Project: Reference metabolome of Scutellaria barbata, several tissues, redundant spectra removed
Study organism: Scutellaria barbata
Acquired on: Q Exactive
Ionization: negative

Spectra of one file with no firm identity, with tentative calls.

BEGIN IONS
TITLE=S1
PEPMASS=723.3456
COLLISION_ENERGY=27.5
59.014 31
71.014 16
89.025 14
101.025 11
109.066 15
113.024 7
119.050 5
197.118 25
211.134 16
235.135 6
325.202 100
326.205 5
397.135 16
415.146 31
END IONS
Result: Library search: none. Formula candidates: C33H55O17- (score 0.82, explains 100%). If C33H55O17-: assigned ions: 415.146 C15H27O13-, 397.135 C15H25O12-, 325.202 C18H29O5-, 235.135 C14H19O3-, 211.134 C12H19O3-, 197.118 C11H17O3-, 119.050 C8H7O-, 113.024 C5H5O3-, 109.066 C7H9O-, 101.025 C4H5O3-, 89.025 C3H5O3-, 71.014 C3H3O2-, 59.014 C2H3O2-.

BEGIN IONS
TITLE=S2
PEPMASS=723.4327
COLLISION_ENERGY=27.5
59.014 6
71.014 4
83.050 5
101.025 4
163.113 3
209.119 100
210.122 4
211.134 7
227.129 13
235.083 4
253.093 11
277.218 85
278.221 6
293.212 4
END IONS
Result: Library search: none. Formula candidates: C39H63O12- (score 0.85, explains 90%). The first would be C39H64O12 as [M-H]-. If C39H63O12-: main product ions: 293.212 C18H29O3-, 277.218 C18H29O2-, 253.093 C9H17O8-, 227.129 C12H19O4-, 211.134 C12H19O3-, 209.119 C12H17O3-, 83.050 C5H7O-, 59.014 C2H3O2-.

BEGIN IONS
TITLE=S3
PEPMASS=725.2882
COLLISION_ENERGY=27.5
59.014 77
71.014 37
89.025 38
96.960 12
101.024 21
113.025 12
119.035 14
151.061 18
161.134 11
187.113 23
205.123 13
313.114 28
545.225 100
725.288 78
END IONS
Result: Likely formula C31H50O19 ([M-H]-, ion C31H49O19-). Estimated probability 0.85.
Peak formulas, by exact mass: m/z 59.014 C2H3O2-; m/z 71.014 C3H3O2-; m/z 89.025 C3H5O3-; m/z 101.024 C4H5O3-; m/z 113.025 C5H5O3-; m/z 119.035 C4H7O4-; m/z 151.061 C5H11O5-; m/z 161.134 C12H17-; m/z 187.113 C13H15O-; m/z 205.123 C13H17O2-; m/z 313.114 C11H21O10-; m/z 545.225 C25H37O13-; m/z 725.288 C31H49O19- precursor

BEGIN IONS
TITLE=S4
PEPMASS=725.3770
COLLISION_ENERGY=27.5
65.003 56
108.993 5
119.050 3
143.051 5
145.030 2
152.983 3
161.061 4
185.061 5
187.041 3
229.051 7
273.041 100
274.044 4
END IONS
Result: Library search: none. Formula candidates: C37H57O14- (score 0.46, explains 95%).

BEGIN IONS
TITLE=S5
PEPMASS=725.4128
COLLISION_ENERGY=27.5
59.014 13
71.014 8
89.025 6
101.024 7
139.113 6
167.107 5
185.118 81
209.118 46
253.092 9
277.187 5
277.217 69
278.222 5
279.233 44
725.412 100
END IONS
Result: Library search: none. Formula candidates: C39H57N4O9- (score 0.17, explains 89%). Fragments with one fitting formula: 139.113 C9H15O-, 101.024 C4H5O3-, 89.025 C3H5O3-, 71.014 C3H3O2-, 59.014 C2H3O2-.

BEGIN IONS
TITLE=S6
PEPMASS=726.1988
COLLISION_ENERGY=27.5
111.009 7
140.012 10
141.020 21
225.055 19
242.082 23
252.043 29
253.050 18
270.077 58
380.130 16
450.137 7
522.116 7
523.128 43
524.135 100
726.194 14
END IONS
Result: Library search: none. Formula candidates: C42H32NO11- (score 0.25, explains 97%). Fragments with one fitting formula: 141.020 C6H5O4-, 111.009 C5H3O3-.

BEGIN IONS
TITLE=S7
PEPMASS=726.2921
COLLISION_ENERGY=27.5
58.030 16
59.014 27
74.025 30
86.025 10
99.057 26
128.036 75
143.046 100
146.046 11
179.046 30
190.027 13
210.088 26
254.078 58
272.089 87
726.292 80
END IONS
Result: Tentative composition C33H48N3O13S-. Likely class: Carboxylic acids and derivatives. Estimated probability 0.58.
Peak formulas, by exact mass: m/z 58.030 C2H4NO-; m/z 59.014 C2H3O2-; m/z 74.025 C2H4NO2-; m/z 86.025 C3H4NO2-; m/z 99.057 C4H7N2O-; m/z 128.036 C5H6NO3-; m/z 143.046 C5H7N2O3-; m/z 146.046 C5H8NO4-; m/z 179.046 C8H7N2O3-; m/z 190.027 C10H6O4-•; m/z 210.088 C9H12N3O3-; m/z 254.078 C10H12N3O5-; m/z 272.089 C10H14N3O6-; m/z 726.292 C33H48N3O13S- precursor

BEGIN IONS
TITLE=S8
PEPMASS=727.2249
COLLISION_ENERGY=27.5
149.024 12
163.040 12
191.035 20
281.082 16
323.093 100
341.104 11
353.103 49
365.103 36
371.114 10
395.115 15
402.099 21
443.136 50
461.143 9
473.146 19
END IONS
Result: Tentative composition C36H39O16-. Estimated probability 0.88.
Peak formulas, by exact mass: m/z 149.024 C8H5O3-; m/z 163.040 C9H7O3-; m/z 191.035 C10H7O4-; m/z 281.082 C17H13O4-; m/z 323.093 C19H15O5-; m/z 341.104 C19H17O6-; m/z 353.103 C20H17O6-; m/z 365.103 C21H17O6-; m/z 371.114 C20H19O7-; m/z 395.115 C22H19O7-; m/z 443.136 C23H23O9-; m/z 473.146 C24H25O10-

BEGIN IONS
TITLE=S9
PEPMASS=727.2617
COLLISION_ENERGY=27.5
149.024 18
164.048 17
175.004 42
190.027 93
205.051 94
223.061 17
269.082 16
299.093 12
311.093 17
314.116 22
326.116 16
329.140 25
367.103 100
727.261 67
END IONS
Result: Likely formula C37H44O15 ([M-H]-, ion C37H43O15-). Estimated probability 0.90.
Peak formulas, by exact mass: m/z 149.024 C8H5O3-; m/z 164.048 C9H8O3-•; m/z 190.027 C10H6O4-•; m/z 205.051 C11H9O4-; m/z 223.061 C11H11O5-; m/z 269.082 C16H13O4-; m/z 299.093 C17H15O5-; m/z 311.093 C18H15O5-; m/z 314.116 C18H18O5-•; m/z 326.116 C19H18O5-•; m/z 329.140 C19H21O5-; m/z 367.103 C17H19O9-; m/z 727.261 C37H43O15- precursor
Structure candidates for C37H44O15 [M-H]-, most likely first: COc1cc(C2OCC(Cc3ccc(OC4OC(COC(=O)C=Cc5cc(OC)c(O)c(OC)c5)C(O)C(O)C4O)c(OC)c3)C2CO)ccc1O (in silico) (0.11); not listed (0.89)

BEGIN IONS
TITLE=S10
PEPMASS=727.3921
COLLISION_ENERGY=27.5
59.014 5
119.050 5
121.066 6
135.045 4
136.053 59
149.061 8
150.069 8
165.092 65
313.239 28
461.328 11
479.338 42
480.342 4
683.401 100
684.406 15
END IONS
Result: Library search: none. Formula candidates: C38H55N4O10- (score 0.08, explains 92%). Neutral losses: CO2 to 683.401. Fragments with one fitting formula: 121.066 C8H9O-.

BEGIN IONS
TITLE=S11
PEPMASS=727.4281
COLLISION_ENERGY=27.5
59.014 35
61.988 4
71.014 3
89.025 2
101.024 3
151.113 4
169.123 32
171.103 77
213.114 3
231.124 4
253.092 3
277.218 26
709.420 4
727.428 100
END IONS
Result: Likely formula C38H64O13 ([M-H]-, ion C38H63O13-). Estimated probability 0.78.
Peak formulas, by exact mass: m/z 59.014 C2H3O2-; m/z 71.014 C3H3O2-; m/z 151.113 C10H15O-; m/z 169.123 C10H17O2-; m/z 171.103 C9H15O3-; m/z 213.114 C11H17O4-; m/z 231.124 C11H19O5-; m/z 277.218 C18H29O2-; m/z 709.420 C38H61O12- loss of H2O; m/z 727.428 C38H63O13- precursor

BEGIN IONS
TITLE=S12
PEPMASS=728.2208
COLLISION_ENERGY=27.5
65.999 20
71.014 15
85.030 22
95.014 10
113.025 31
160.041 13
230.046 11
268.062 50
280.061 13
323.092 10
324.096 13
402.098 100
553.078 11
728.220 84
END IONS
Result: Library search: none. No confident formula. Fragments with one fitting formula: 113.025 C5H5O3-, 95.014 C5H3O2-, 85.030 C4H5O2-, 71.014 C3H3O2-. Possible markers: 113.025 (hexuronic acid or hexose fragment).

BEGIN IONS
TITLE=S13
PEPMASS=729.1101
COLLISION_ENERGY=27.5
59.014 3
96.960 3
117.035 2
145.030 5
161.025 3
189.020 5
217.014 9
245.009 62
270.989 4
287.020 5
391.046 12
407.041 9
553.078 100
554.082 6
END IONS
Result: Likely formula C36H26O17 ([M-H]-, ion C36H25O17-). Estimated probability 0.83.
Peak formulas, by exact mass: m/z 145.030 C9H5O2-; m/z 391.046 C21H11O8-; m/z 407.041 C21H11O9-; m/z 553.078 C30H17O11-

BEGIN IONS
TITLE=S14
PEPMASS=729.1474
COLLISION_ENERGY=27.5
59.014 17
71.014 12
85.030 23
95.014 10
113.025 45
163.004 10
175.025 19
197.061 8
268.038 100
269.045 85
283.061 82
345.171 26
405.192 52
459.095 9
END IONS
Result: Likely formula C37H30O16 ([M-H]-, ion C37H29O16-). Estimated probability 0.80.
Peak formulas, by exact mass: m/z 59.014 C2H3O2-; m/z 71.014 C3H3O2-; m/z 85.030 C4H5O2-; m/z 95.014 C5H3O2-; m/z 113.025 C5H5O3-; m/z 175.025 C6H7O6-; m/z 197.061 C13H9O2-; m/z 268.038 C15H8O5-•; m/z 269.045 C15H9O5-; m/z 283.061 C16H11O5-; m/z 459.095 C22H19O11-

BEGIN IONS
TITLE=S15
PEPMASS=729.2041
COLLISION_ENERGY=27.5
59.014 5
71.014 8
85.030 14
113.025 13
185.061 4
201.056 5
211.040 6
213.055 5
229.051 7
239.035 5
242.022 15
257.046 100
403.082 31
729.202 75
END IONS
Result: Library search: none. No confident formula. Fragments with one fitting formula: 113.025 C5H5O3-, 85.030 C4H5O2-, 71.014 C3H3O2-.
